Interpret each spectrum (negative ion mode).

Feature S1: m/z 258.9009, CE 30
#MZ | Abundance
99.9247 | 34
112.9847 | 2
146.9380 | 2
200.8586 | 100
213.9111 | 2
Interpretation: Reads as inorganic or metal-containing ion. Confidence 0.80. It comes off at 508 s.

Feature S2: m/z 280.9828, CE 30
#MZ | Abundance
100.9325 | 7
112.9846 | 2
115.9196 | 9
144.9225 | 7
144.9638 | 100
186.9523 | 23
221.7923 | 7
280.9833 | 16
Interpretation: Reads as inorganic or metal-containing ion. Confidence 0.80. The spectrum may be mixed. It comes off at 512 s.

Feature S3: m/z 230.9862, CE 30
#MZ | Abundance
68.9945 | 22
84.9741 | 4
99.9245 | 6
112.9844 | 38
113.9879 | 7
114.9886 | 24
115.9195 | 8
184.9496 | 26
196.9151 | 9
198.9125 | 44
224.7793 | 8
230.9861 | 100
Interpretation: Reads as inorganic or metal-containing ion. Confidence 0.80. It comes off at 515 s.

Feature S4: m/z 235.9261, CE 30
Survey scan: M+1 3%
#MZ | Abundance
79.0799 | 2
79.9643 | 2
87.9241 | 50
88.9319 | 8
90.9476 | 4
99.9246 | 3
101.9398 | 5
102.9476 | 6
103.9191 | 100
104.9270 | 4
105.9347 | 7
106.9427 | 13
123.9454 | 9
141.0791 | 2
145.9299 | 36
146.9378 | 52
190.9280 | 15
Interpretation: Reads as inorganic or metal-containing ion. Confidence 0.80. It comes off at 516 s.

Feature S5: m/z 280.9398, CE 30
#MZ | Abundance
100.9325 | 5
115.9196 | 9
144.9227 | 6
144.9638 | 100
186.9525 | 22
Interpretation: Reads as inorganic or metal-containing ion. Confidence 0.80. It comes off at 516 s.

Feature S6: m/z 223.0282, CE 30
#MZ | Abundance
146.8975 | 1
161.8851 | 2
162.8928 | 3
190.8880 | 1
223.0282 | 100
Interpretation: Reads as inorganic or metal-containing ion. Confidence 0.80. It comes off at 517 s.

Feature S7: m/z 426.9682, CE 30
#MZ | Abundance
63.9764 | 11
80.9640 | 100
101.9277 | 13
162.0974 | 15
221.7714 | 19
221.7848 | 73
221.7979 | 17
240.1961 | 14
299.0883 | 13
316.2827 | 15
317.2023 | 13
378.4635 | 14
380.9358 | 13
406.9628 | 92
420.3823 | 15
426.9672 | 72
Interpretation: Reads as inorganic or metal-containing ion. Confidence 0.65. It comes off at 518 s.

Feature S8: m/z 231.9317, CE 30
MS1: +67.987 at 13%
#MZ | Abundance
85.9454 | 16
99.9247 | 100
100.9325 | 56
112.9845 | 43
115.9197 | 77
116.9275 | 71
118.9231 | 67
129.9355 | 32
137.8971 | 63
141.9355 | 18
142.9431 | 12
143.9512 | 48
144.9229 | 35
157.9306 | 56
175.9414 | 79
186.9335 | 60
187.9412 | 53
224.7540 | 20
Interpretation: Reads as inorganic or metal-containing ion. Confidence 0.80. It comes off at 526 s.

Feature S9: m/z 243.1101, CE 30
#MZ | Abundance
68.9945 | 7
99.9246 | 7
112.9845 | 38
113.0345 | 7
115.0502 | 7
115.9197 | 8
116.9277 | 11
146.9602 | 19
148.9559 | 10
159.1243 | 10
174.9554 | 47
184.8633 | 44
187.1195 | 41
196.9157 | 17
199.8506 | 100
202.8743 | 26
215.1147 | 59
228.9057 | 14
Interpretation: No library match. No formula scored well. Precursor loses CO to 215.1147. The spectrum may be mixed. It comes off at 531 s.

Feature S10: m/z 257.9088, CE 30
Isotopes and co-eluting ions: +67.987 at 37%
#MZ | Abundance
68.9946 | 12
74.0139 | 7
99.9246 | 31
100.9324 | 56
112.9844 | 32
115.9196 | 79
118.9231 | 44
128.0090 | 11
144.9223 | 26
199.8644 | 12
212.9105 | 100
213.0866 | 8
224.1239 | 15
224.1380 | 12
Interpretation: Reads as inorganic or metal-containing ion. Confidence 0.80. It comes off at 533 s.

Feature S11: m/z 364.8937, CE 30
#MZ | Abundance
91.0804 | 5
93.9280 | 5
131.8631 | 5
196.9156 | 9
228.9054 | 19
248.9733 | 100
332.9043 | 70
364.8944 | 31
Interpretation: Reads as inorganic or metal-containing ion. Confidence 0.80. It comes off at 534 s.

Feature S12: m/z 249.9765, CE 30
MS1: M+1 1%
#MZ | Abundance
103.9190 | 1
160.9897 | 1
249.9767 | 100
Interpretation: Reads as inorganic or metal-containing ion. This scan alone may not settle the call. Confidence 0.78. It comes off at 536 s.

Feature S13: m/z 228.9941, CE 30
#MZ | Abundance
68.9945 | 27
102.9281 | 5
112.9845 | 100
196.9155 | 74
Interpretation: Ion formula C4H3F6O4-; adduct and structure open. The spectrum may be mixed. It comes off at 540 s.

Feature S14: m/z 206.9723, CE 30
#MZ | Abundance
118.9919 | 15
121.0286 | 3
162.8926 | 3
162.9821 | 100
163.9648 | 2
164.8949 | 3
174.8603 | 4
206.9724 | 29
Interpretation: Reads as inorganic or metal-containing ion. Confidence 0.80. It comes off at 541 s.

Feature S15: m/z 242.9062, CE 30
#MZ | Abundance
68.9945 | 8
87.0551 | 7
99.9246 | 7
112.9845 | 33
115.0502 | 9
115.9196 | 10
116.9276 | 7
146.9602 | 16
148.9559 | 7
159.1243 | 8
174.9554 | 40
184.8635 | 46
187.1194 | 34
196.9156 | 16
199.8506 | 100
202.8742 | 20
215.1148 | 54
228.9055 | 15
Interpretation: Reads as inorganic or metal-containing ion. Confidence 0.80. The spectrum may be mixed. It comes off at 545 s.

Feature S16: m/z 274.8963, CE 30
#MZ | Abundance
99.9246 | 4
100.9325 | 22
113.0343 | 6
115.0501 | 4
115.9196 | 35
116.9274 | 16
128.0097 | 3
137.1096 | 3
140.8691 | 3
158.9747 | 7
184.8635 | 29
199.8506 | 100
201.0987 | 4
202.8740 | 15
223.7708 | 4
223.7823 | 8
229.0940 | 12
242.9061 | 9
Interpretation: Reads as inorganic or metal-containing ion. Confidence 0.80. It comes off at 546 s.

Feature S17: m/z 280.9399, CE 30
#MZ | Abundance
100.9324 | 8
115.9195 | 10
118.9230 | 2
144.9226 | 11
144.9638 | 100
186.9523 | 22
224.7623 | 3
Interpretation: Reads as inorganic or metal-containing ion. Confidence 0.80. It comes off at 548 s.

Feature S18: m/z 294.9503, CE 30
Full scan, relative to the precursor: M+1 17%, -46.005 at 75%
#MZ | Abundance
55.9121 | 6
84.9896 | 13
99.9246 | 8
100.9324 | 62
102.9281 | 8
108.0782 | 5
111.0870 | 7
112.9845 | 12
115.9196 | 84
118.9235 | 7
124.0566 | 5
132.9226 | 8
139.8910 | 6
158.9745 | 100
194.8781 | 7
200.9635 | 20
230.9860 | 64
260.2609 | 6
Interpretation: Reads as inorganic or metal-containing ion. Confidence 0.80. It comes off at 548 s.

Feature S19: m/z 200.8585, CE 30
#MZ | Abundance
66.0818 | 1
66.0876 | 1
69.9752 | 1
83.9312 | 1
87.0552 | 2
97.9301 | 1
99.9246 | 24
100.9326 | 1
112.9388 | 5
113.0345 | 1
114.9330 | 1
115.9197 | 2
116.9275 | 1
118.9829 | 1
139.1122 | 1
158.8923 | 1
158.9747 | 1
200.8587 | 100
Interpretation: Reads as inorganic or metal-containing ion. Confidence 0.80. It comes off at 552 s.

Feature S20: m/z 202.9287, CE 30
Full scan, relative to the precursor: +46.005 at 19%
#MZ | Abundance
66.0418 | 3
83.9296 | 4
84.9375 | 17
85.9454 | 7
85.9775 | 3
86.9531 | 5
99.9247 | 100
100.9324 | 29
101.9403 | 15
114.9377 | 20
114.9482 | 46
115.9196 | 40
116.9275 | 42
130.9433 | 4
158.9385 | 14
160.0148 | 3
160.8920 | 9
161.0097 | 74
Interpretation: Reads as inorganic or metal-containing ion. Confidence 0.80. It comes off at 552 s.

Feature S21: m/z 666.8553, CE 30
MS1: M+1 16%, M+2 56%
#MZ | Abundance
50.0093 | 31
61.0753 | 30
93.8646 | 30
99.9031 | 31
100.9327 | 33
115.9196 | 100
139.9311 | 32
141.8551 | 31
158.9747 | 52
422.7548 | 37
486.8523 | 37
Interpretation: Reads as inorganic or metal-containing ion. Confidence 0.65. It comes off at 553 s.

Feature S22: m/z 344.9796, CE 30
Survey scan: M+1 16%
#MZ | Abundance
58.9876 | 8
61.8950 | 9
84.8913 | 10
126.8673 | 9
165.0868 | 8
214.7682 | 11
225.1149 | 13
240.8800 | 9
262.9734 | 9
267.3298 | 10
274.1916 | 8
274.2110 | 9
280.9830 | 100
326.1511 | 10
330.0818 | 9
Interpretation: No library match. Formula candidates: C9H7N4O7P2-, score 0.10. It comes off at 554 s.

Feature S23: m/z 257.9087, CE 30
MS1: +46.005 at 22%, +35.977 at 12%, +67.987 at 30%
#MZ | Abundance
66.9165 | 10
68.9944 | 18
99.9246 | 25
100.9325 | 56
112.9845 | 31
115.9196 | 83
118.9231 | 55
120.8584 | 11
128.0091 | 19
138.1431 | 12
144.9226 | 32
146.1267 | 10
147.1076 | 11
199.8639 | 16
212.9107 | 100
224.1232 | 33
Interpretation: Reads as inorganic or metal-containing ion. Confidence 0.80. It comes off at 556 s.

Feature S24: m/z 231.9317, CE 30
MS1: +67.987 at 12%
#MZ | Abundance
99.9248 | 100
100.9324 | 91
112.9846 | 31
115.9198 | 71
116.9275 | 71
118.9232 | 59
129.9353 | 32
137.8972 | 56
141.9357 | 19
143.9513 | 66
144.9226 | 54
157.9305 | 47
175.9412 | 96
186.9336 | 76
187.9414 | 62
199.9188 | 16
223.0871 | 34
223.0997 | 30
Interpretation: Reads as inorganic or metal-containing ion. Confidence 0.80. It comes off at 558 s.

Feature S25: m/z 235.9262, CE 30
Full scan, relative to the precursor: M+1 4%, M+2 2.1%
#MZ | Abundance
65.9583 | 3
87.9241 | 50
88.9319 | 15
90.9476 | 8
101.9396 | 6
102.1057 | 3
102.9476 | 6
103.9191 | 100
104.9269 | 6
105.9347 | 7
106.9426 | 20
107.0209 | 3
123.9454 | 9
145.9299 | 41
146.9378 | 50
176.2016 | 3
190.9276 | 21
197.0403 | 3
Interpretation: Reads as inorganic or metal-containing ion. Confidence 0.80. It comes off at 558 s.

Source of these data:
Instrument: Thermo Q Exactive HF-X Orbitrap
Study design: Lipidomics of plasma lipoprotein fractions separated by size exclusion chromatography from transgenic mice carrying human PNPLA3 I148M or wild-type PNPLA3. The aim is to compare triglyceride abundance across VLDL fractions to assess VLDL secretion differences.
Method: reversed phase C30, polarity switching
Run type: pooled QC
This injection: sample source: Plasma VLDL Fraction; material: Blood (plasma); chromatography: Reversed phase; Thermo Accucore C30 (150 x 2.1 mm, 2.6 µm)
Project: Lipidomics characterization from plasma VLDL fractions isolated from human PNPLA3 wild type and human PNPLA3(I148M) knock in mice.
